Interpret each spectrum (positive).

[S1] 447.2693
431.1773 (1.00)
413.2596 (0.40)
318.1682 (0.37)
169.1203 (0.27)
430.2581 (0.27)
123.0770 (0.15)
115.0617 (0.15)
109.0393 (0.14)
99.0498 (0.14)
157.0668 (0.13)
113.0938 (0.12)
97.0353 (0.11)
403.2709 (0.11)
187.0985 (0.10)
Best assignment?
Small ions: 109.0393 C5H5N2O+. No formula scored well. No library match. RT 1.7 min.

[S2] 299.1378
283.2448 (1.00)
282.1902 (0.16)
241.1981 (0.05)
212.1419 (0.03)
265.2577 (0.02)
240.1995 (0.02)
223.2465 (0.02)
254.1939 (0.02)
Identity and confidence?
Ion formula probably C17H19N2O3+. This scan alone may not settle the call. Some main peaks are unassigned, so the spectrum may be mixed. RT 2.5 min.

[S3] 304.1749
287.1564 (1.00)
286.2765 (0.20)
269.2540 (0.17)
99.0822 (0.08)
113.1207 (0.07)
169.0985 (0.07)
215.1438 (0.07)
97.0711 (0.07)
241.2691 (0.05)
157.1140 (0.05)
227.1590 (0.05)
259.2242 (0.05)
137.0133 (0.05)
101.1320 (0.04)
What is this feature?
Ion formula probably C14H26NO6+. This scan alone may not settle the call. Some main peaks are unassigned, so the spectrum may be mixed. RT 1.5 min.

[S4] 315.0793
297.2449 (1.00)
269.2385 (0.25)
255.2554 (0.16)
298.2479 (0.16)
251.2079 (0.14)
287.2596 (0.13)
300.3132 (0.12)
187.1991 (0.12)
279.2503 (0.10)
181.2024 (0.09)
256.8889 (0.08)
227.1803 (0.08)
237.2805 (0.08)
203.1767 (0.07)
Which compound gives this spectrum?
Ion formula probably C10H16N2NaO8+. This ion alone may not settle the call. RT 2.3 min.

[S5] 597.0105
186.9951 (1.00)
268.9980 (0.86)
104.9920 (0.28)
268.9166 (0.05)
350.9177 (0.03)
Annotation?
Reads as salt cluster ion (C14H21O14Na8+). RT 2.6 min.

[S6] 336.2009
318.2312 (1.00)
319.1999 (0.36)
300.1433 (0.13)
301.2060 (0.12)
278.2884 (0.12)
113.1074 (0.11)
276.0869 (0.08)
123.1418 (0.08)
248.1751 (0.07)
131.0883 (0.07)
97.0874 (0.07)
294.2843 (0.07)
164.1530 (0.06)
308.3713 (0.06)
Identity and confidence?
Ion formula probably C15H30NO7+. This ion alone may not settle the call. Some main peaks are unassigned, so the spectrum may be mixed. RT 1.9 min.

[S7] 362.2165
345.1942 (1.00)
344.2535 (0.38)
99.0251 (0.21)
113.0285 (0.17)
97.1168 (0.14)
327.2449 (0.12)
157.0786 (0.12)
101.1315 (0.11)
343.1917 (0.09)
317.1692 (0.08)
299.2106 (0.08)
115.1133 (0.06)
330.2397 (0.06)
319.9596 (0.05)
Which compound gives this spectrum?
The ion is C17H32NO7+. This scan alone may not settle the call. RT 2.4 min.

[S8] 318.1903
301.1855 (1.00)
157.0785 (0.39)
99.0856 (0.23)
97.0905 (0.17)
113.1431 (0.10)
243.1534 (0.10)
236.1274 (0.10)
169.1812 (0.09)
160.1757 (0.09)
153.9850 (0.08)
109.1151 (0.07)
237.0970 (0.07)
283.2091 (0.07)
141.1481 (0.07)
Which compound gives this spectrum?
Ion formula probably C15H28NO6+. This scan alone may not settle the call. RT 2.5 min.

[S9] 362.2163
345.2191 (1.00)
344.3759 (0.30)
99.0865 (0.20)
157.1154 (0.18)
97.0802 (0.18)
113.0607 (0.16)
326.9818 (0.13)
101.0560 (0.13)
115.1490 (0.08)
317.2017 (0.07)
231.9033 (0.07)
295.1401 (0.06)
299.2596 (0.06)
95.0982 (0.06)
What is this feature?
The ion is C17H32NO7+. This scan alone may not settle the call. Some main peaks are unassigned, so the spectrum may be mixed. RT 1.0 min.

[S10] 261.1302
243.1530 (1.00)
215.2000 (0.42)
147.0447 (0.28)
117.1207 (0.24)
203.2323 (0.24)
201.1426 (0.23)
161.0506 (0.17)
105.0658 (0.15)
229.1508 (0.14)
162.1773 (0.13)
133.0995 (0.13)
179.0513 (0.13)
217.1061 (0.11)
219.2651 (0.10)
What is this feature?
Ion formula probably C10H22NaO6+. This ion alone may not settle the call. RT 2.5 min.

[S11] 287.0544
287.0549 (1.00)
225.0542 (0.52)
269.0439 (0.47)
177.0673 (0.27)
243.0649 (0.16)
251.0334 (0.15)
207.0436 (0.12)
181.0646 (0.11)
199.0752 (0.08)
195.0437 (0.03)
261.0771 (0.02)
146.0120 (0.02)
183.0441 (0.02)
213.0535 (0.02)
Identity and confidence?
Neutral losses: H2O to 269.0439, 2 H2O to 251.0334, CO2 to 243.0649. No formula scored well. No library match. RT 2.2 min.

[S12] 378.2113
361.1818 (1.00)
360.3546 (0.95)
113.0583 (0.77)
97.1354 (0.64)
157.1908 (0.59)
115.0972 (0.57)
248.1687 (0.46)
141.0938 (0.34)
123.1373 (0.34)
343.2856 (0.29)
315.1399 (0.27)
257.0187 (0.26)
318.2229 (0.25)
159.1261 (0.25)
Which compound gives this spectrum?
Ion formula probably C17H32NO8+. This scan alone may not settle the call. Some main peaks are unassigned, so the spectrum may be mixed. RT 1.2 min.

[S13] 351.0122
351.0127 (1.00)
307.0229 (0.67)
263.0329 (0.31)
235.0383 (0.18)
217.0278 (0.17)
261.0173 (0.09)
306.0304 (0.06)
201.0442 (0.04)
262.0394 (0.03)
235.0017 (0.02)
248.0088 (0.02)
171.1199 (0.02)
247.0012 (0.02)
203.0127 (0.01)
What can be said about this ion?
Reads as iron adduct ion (FeC12H16O7Na+). RT 2.2 min.

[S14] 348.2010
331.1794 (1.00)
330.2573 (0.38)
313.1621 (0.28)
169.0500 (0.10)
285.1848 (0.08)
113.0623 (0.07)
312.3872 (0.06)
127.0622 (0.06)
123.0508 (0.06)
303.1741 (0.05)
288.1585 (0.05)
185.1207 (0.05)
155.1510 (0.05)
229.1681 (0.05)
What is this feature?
Ion formula probably C16H30NO7+. This scan alone may not settle the call. RT 1.1 min.

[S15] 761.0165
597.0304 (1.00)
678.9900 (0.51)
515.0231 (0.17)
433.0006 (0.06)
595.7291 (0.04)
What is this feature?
Reads as salt cluster ion (C18H27O18Na10+). This scan alone may not settle the call. RT 2.7 min.

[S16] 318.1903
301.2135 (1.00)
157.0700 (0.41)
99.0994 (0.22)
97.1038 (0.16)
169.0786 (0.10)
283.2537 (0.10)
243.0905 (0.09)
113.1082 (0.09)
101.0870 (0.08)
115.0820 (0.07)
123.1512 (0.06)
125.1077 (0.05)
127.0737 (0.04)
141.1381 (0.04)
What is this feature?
The ion is C15H28NO6+. This scan alone may not settle the call. Some main peaks are unassigned, so the spectrum may be mixed. RT 1.6 min.

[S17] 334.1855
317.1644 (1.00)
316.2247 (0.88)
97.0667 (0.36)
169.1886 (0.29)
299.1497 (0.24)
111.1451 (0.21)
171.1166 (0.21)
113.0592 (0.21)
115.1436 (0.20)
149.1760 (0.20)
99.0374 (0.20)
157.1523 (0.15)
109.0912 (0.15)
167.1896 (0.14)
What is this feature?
The ion is C15H28NO7+. This scan alone may not settle the call. Some main peaks are unassigned, so the spectrum may be mixed. RT 2.4 min.

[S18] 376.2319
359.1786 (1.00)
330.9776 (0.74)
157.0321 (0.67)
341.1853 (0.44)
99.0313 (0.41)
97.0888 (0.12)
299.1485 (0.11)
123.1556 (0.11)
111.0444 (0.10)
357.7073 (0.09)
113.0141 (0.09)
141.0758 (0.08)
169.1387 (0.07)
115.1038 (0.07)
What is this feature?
Small ions: 111.0444 C6H7O2+. No formula scored well. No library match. RT 2.1 min.

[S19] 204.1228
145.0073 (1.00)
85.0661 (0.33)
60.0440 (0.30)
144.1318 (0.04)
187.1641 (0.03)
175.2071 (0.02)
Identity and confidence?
Ion formula probably C9H18NO4+. Some main peaks are unassigned, so the spectrum may be mixed. RT 2.5 min.

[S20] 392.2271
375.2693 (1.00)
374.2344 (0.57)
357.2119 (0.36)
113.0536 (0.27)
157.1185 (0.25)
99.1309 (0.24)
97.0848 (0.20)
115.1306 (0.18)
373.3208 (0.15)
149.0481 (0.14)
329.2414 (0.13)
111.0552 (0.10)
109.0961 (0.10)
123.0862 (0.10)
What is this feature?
Small ions: 111.0552 C5H7N2O+. No formula scored well. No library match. RT 1.0 min.

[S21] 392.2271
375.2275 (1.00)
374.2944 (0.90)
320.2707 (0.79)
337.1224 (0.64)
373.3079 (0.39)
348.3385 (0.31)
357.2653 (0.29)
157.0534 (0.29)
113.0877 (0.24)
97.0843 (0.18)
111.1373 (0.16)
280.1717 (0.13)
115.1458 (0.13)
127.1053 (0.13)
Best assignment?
Ion formula probably C18H34NO8+. This scan alone may not settle the call. Some main peaks are unassigned, so the spectrum may be mixed. RT 2.4 min.

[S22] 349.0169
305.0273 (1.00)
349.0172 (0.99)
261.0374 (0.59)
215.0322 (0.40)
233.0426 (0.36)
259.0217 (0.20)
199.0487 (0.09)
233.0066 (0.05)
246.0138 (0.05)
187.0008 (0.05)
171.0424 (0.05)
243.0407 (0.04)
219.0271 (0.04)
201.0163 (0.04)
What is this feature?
Neutral losses: CO2 to 305.0273. Candidate ion formulas, none certain: C9H10N4O9P+ 0.26. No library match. RT 2.2 min.

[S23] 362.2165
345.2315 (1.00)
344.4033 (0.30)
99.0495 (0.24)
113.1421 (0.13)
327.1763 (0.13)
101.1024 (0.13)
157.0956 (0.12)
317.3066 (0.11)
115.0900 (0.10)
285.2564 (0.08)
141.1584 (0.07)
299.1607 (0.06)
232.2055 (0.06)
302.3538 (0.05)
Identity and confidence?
The ion is C17H32NO7+. This scan alone may not settle the call. Some main peaks are unassigned, so the spectrum may be mixed. RT 1.6 min.

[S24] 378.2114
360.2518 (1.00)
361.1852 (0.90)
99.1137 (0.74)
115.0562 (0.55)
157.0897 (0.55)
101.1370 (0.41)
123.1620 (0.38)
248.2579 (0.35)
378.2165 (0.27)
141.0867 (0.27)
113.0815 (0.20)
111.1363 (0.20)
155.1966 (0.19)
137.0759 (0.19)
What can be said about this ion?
Neutral losses: NH3 to 361.1852. Small ions: 113.0815 C4H9N4+. No formula scored well. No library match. RT 1.8 min.

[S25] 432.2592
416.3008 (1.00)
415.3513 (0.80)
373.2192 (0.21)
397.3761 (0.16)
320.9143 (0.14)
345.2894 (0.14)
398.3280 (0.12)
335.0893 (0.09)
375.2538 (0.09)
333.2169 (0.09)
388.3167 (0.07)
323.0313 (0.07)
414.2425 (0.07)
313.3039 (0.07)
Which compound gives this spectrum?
Ion formula probably C21H38NO8+. This scan alone may not settle the call. Some main peaks are unassigned, so the spectrum may be mixed. RT 1.7 min.

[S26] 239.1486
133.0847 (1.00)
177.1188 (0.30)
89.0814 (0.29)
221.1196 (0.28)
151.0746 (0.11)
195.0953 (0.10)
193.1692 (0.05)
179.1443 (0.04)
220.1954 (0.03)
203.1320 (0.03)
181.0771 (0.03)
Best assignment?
[M+H]+ of C10H22O6, probably pentaethylene glycol, OCCOCCOCCOCCOCCO. Class: Organooxygen compounds. This scan alone may not settle the call. RT 2.4 min.
Fragment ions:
- 133.0847 C6H13O3+ from *CCOCCOCCO
- 151.0746 C9H11O2+ (loss of CH12O4)
Candidates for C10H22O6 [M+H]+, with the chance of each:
- pentaethylene glycol, OCCOCCOCCOCCOCCO, p=0.83
- not listed, p=0.17

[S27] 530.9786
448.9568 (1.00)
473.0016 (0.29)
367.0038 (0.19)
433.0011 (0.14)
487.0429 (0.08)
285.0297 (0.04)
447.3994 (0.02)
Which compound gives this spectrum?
Likely inorganic or metal-containing ion. This scan alone may not settle the call. RT 2.7 min.

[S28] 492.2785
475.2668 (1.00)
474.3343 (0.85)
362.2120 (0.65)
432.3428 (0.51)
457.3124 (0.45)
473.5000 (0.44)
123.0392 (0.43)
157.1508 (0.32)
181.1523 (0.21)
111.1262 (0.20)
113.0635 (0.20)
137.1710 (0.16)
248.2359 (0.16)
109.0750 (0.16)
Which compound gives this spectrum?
The ion is C23H42NO10+. This scan alone may not settle the call. Some main peaks are unassigned, so the spectrum may be mixed. RT 1.5 min.

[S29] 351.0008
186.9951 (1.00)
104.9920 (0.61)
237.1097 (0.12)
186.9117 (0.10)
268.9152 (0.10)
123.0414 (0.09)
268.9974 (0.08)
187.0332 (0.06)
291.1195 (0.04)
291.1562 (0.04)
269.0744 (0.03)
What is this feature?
Reads as salt cluster ion (C8H12O8Na5+). This scan alone may not settle the call. RT 2.6 min.

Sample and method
Source: Homo sapiens
MS platform: LTQ Velos ETD
Material: blood plasma
Method: LC-MS/MS lipidomics positive mode
Clinical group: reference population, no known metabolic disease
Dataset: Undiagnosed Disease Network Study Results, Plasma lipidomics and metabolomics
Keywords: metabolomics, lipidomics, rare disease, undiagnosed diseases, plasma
